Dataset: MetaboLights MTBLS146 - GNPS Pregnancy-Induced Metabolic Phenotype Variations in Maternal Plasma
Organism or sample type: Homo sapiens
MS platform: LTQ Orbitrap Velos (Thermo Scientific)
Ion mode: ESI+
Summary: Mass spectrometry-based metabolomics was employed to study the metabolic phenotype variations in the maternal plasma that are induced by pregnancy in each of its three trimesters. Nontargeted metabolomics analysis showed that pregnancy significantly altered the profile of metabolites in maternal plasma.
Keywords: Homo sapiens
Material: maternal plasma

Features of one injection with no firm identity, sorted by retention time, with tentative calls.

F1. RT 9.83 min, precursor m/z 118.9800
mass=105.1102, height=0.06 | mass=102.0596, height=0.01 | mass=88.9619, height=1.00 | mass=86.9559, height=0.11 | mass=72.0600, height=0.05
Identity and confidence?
Reads as inorganic or metal-containing ion. A better scan would help confirm this. (p = 0.78)

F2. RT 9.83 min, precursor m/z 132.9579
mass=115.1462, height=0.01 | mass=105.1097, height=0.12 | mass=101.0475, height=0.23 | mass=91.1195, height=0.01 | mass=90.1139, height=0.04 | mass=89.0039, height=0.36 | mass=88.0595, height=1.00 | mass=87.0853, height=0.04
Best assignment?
Reads as inorganic or metal-containing ion. A better scan would help confirm this. (p = 0.70)

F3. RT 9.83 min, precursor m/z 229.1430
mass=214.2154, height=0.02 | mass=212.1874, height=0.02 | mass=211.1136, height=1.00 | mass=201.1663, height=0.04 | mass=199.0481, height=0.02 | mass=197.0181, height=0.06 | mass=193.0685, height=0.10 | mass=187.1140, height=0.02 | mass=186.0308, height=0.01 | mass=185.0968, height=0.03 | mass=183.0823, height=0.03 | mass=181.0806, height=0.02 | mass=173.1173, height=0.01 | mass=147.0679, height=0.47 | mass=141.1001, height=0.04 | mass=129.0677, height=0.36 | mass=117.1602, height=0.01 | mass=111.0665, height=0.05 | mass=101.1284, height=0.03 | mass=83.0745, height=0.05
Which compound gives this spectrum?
Ion formula probably C12H21O4+. A better scan would help confirm this. Much of the strong signal is not assigned to this ion.
